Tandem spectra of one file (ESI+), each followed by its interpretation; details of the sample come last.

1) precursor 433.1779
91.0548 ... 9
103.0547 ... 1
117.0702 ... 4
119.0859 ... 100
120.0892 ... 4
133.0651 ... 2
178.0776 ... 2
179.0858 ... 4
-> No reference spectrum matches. Tentative formulas, best first: C24H30ClO5+ (85% of fragment height). Fragments with one fitting formula: 119.0859 C9H11+, 91.0548 C7H7+. Observed at 10.9 min. Collision energy 55.

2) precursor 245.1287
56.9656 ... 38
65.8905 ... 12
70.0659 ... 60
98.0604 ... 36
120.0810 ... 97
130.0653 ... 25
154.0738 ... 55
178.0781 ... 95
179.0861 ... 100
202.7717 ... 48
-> Ion formula C14H17N2O2+; adduct and structure open. Observed at 10.7 min. Collision energy 55.

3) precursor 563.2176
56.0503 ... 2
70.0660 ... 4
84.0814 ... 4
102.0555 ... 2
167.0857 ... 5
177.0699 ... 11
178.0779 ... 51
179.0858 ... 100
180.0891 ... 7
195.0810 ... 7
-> Tentatively 2,4-bis(9H-fluoren-9-ylmethoxycarbonylamino)butanoic acid, O=C(NCCC(NC(=O)OCC1c2ccccc2-c2ccccc21)C(=O)O)OCC1c2ccccc2-c2ccccc21 or a related isomer (C34H30N2O6, [M+H]+). Class: Fluorenes. Confidence 0.50. Observed at 10.8 min. Collision energy 55.
Chance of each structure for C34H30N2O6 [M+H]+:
- 39% 2,4-bis(9H-fluoren-9-ylmethoxycarbonylamino)butanoic acid, O=C(NCCC(NC(=O)OCC1c2ccccc2-c2ccccc21)C(=O)O)OCC1c2ccccc2-c2ccccc21
- 6% CC(C(=O)O)N(CNC(=O)OCC1c2ccccc2-c2ccccc21)C(=O)OCC1c2ccccc2-c2ccccc21
- 55% other

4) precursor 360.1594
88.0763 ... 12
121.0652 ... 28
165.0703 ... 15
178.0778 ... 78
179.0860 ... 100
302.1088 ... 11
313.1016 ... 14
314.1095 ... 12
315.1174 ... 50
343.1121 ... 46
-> Ion formula probably C23H22NO3+. Confidence 0.51. Observed at 10.7 min. Collision energy 55.

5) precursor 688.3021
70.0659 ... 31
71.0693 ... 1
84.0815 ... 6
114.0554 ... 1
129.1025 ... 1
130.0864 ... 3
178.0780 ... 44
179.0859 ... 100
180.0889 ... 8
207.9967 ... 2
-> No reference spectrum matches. No confident formula. Fragments with one fitting formula: 84.0815 C5H10N+, 70.0659 C4H8N+. Observed at 10.8 min. Collision energy 55.

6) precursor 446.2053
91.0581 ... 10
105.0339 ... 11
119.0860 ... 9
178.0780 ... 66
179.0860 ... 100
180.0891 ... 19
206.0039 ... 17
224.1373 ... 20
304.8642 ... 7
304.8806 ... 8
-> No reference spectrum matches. No confident formula. Fragments with one fitting formula: 119.0860 C9H11+. Observed at 10.7 min. Collision energy 55.

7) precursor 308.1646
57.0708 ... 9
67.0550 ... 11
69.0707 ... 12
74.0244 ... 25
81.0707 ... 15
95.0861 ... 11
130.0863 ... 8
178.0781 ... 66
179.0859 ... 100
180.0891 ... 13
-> C20H22NO2+; most likely C20H21NO2 as [M+H]+. No structure assigned. Class: Fluorenes. Confidence 0.86. Observed at 11.0 min. Collision energy 55.
Chance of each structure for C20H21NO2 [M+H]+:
- 5% 9H-fluoren-9-ylmethyl 2-methylpyrrolidine-1-carboxylate, CC1CCCN1C(=O)OCC1c2ccccc2-c2ccccc21
- 5% 9H-fluoren-9-ylmethyl piperidine-1-carboxylate, O=C(OCC1c2ccccc2-c2ccccc21)N1CCCCC1
- 90% other

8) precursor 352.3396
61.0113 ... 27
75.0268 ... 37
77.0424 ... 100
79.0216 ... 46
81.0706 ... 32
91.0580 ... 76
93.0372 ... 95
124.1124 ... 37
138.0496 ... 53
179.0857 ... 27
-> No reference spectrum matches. No confident formula. Fragments with one fitting formula: 124.1124 C8H14N+, 81.0706 C6H9+. Observed at 10.9 min. Collision energy 55.

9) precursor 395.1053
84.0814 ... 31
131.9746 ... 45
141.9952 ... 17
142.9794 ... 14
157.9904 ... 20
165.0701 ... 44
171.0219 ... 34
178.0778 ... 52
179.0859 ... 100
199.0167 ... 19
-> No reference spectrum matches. No confident formula. Fragments with one fitting formula: 84.0814 C5H10N+. Observed at 10.9 min. Collision energy 55.

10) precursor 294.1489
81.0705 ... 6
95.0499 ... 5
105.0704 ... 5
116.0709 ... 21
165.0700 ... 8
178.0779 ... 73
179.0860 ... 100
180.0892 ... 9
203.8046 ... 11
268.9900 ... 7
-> C19H20NO2+; most likely C19H19NO2 as [M+H]+. No structure assigned. Confidence 0.75. Observed at 10.8 min. Collision energy 55.
Chance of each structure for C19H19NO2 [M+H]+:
- 38% 9H-fluoren-9-ylmethyl pyrrolidine-2-carboxylate, O=C(OCC1c2ccccc2-c2ccccc21)C1CCCN1
- 62% other

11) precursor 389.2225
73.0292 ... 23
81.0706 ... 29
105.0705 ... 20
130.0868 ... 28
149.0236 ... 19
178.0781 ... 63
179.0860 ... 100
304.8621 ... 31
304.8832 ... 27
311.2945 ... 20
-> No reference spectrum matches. No confident formula. Fragments with one fitting formula: 149.0236 C8H5O3+, 130.0868 C6H12NO2+, 105.0705 C8H9+, 81.0706 C6H9+, 73.0292 C3H5O2+. Observed at 11.0 min. Collision energy 55.

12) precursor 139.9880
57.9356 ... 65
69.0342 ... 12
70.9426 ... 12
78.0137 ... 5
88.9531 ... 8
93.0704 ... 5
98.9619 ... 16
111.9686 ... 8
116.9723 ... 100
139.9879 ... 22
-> Reads as inorganic or metal-containing ion. Confidence 0.80. Observed at 10.9 min. Collision energy 55.

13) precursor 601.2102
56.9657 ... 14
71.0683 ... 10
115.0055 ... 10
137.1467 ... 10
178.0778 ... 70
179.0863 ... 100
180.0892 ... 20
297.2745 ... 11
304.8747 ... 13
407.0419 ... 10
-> Ion formula probably C35H34KN2O5+. Class: Fluorenes. Another ion of the same compound would help confirm this. Confidence 0.76. Observed at 10.8 min. Collision energy 55.

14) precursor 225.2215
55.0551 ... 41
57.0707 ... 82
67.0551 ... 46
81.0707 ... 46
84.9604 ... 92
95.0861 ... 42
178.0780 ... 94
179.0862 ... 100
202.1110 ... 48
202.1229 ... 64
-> Assigned ions: 95.0861 C7H11+, 81.0707 C6H9+, 67.0551 C5H7+, 57.0707 C4H9+, 55.0551 C4H7+. Ion formula probably C15H29O+. Much of the strong signal is not assigned to this ion. Observed at 10.7 min. Collision energy 55.

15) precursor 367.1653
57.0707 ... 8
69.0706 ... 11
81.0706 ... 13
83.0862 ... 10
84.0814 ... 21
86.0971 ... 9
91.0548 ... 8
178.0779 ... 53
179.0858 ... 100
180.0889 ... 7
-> Ion formula probably C21H23N2O4+. Confidence 0.78. Observed at 10.9 min. Collision energy 55.

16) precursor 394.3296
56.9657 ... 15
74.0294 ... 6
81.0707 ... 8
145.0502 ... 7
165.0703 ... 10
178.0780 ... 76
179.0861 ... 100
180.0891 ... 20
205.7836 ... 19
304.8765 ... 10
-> Ion formula probably C22H45NNaO3+. Another ion of the same compound would help confirm this. Observed at 10.8 min. Collision energy 55.

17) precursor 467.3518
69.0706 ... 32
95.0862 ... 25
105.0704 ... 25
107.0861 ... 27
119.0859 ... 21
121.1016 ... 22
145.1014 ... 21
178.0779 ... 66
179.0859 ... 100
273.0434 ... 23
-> Ion formula probably C31H47O3+. Another ion of the same compound would help confirm this. Confidence 0.84. Observed at 10.8 min. Collision energy 55.

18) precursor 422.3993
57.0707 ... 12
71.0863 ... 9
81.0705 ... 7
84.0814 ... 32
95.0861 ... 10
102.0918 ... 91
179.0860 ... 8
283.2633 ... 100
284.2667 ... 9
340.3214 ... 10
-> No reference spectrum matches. No confident formula. Fragments with one fitting formula: 102.0918 C5H12NO+, 95.0861 C7H11+, 84.0814 C5H10N+, 81.0705 C6H9+, 71.0863 C5H11+. Observed at 10.7 min. Collision energy 55.

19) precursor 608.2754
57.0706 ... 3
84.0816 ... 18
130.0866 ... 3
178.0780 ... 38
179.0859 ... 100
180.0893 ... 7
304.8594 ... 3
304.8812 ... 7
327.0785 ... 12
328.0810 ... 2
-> Peaks explained: 179.0859 C14H11+, 84.0816 C5H10N+. [M+NH4]+ of C36H34N2O6; best candidate, uncertain: Fmoc-Lys(Fmoc)-OH, O=C(NCCCCC(NC(=O)OCC1c2ccccc2-c2ccccc21)C(=O)O)OCC1c2ccccc2-c2ccccc21. Class: Fluorenes. Confidence 0.67. Observed at 10.9 min. Collision energy 55.
Chance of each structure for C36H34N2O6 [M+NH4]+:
- 67% Fmoc-Lys(Fmoc)-OH, O=C(NCCCCC(NC(=O)OCC1c2ccccc2-c2ccccc21)C(=O)O)OCC1c2ccccc2-c2ccccc21
- 3% CC(CCCNC(=O)OCC1c2ccccc2-c2ccccc21)(NC(=O)OCC1c2ccccc2-c2ccccc21)C(=O)O
- 3% NC(CCCCN(C(=O)OCC1c2ccccc2-c2ccccc21)C(=O)OCC1c2ccccc2-c2ccccc21)C(=O)O
- 27% other

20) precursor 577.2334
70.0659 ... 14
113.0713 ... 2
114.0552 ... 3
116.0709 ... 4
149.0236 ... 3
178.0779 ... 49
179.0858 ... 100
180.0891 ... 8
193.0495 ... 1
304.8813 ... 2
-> [M+H]+ of C35H32N2O6; best candidate, uncertain: 2,5-bis(9H-fluoren-9-ylmethoxycarbonylamino)pentanoic acid, O=C(NCCCC(NC(=O)OCC1c2ccccc2-c2ccccc21)C(=O)O)OCC1c2ccccc2-c2ccccc21. Class: Fluorenes. Confidence 0.68. Observed at 10.9 min. Collision energy 55.
Chance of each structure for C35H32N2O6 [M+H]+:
- 68% 2,5-bis(9H-fluoren-9-ylmethoxycarbonylamino)pentanoic acid, O=C(NCCCC(NC(=O)OCC1c2ccccc2-c2ccccc21)C(=O)O)OCC1c2ccccc2-c2ccccc21
- 3% NCCCC(C(=O)O)N(C(=O)OCC1c2ccccc2-c2ccccc21)C(=O)OCC1c2ccccc2-c2ccccc21
- 29% other

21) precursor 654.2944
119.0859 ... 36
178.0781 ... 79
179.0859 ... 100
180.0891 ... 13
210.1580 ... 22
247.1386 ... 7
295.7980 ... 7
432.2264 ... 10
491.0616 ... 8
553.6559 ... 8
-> Fragment formulas: 432.2264 C24H31N3NaO3+, 210.1580 C9H21N3NaO+, 179.0859 C14H11+, 119.0859 C9H11+. Ion formula probably C39H41N3NaO5+. Confidence 0.66. Observed at 10.8 min. Collision energy 55.

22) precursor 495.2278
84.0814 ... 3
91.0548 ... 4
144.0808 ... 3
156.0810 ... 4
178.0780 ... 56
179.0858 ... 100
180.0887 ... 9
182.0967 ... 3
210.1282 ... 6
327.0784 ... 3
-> Assigned ions: 210.1282 C15H16N+, 179.0858 C14H11+, 91.0548 C7H7+. C31H31N2O4+; most likely C31H30N2O4 as [M+H]+. No structure assigned. Class: Fluorenes. Confidence 0.71. Observed at 10.7 min. Collision energy 55.
Chance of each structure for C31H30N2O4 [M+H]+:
- 18% O=C(NC(CCCCNc1cccc2ccccc12)C(=O)O)OCC1c2ccccc2-c2ccccc21
- 82% other

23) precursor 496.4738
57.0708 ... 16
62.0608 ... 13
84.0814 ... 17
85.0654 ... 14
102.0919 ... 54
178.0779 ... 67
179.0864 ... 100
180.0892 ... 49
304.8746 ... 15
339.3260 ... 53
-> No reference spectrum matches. Tentative formulas, best first: C31H62NO3+ (70% of fragment height). Fragments with one fitting formula: 102.0919 C5H12NO+, 85.0654 C5H9O+, 84.0814 C5H10N+. Observed at 10.8 min. Collision energy 55.

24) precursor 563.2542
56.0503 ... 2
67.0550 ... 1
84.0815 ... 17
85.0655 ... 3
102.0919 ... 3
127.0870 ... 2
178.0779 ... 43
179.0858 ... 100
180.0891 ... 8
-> Peaks explained: 179.0858 C14H11+, 84.0815 C5H10N+. Ion formula probably C35H35N2O5+. Class: Fluorenes. Confidence 0.77. Observed at 11.0 min. Collision energy 55.

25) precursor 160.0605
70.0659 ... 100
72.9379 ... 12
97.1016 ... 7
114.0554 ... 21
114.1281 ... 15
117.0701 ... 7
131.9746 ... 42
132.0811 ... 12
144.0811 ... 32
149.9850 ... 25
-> Fragments: 114.0554 C5H8NO2+, 70.0659 C4H8N+. C6H10NO4+; most likely C6H9NO4 as [M+H]+. No structure assigned. Much of the strong signal is not assigned to this ion. The spectrum may be mixed. Observed at 10.8 min. Collision energy 55.

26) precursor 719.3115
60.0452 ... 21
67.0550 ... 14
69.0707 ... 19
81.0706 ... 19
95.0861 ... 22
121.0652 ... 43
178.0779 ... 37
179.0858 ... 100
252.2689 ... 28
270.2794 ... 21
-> C46H43N2O6+; most likely C23H21NO3 as [2M+H]+. No structure assigned. Class: Fluorenes. Another ion of the same compound would help confirm this. Confidence 0.84. Observed at 10.9 min. Collision energy 55.

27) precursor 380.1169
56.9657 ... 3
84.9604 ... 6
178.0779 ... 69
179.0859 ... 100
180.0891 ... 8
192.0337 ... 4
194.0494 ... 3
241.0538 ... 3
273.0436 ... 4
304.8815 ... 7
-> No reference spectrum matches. Tentative formulas, best first: C18H22NO6S+ (64% of fragment height). Observed at 10.8 min. Collision energy 55.

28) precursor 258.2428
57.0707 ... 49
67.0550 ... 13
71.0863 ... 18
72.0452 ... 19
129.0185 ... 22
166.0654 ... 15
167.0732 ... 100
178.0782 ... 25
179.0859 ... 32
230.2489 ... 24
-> Main product ions: 230.2489 C14H32NO+, 57.0707 C4H9+. C15H32NO2+; most likely C15H31NO2 as [M+H]+. No structure assigned. Much of the strong signal is not assigned to this ion. Observed at 10.9 min. Collision energy 55.

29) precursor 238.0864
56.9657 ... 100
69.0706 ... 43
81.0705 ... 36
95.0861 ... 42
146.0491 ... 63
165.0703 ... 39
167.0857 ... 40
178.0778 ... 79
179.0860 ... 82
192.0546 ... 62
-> Ion formula probably C15H12NO2+. Observed at 10.8 min. Collision energy 55.

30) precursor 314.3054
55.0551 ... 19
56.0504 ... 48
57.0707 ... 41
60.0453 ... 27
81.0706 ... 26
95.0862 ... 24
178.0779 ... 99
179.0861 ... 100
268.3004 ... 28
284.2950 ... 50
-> C19H40NO2+; most likely C19H39NO2 as [M+H]+. No structure assigned. Confidence 0.74. Observed at 10.8 min. Collision energy 55.

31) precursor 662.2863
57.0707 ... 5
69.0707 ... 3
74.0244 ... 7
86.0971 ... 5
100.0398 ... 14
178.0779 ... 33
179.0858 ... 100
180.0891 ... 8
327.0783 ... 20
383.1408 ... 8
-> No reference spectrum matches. Tentative formulas, best first: C39H40N3O7+ (86% of fragment height). Fragments with one fitting formula: 100.0398 C4H6NO2+, 74.0244 C2H4NO2+. Observed at 10.7 min. Collision energy 55.

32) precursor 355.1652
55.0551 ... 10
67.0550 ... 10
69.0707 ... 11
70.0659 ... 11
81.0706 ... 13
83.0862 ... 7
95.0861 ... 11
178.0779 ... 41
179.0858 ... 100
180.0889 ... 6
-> Ion formula probably C20H23N2O4+. Confidence 0.61. Observed at 10.8 min. Collision energy 55.
Chance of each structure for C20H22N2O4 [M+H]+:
- 39% NCCCC(NC(=O)OCC1c2ccccc2-c2ccccc21)C(=O)O
- 61% other

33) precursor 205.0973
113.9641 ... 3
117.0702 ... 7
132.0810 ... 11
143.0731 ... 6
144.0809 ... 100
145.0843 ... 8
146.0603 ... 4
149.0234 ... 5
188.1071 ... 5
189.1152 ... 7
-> C11H13N2O2+; most likely C11H12N2O2 as [M+H]+. No structure assigned. Class: Indoles and derivatives. Confidence 0.86. Observed at 10.7 min. Collision energy 55.

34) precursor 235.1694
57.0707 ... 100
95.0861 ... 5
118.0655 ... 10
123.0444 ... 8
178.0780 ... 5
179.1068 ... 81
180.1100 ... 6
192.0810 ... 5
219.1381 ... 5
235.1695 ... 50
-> [M+H]+ of C15H22O2, probably 3,5-Ditert-butyl-4-hydroxybenzaldehyde, CC(C)(C)c1cc(C=O)cc(C(C)(C)C)c1O. Confidence 0.85. Observed at 10.9 min. Collision energy 55.
Chance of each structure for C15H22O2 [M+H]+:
- 85% 3,5-Ditert-butyl-4-hydroxybenzaldehyde, CC(C)(C)c1cc(C=O)cc(C(C)(C)C)c1O
- 6% 3,5-Di-tert-butylsalicylaldehyde, CC(C)(C)c1cc(C=O)c(O)c(C(C)(C)C)c1
- 9% other

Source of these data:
Sample origin: Bacteroides thetaiotaomicron
Acquired on: Thermo Q-Exactive HF
Preparation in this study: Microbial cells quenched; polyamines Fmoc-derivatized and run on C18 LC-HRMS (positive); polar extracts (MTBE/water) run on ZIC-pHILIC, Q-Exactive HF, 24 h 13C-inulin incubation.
Time: 24 h
Material: microbial cells
Method: Fmoc-derivatization-LC-HRMS
Strain: ATCC 29148
Treatment: 13C-labelled inulin tracer
Title: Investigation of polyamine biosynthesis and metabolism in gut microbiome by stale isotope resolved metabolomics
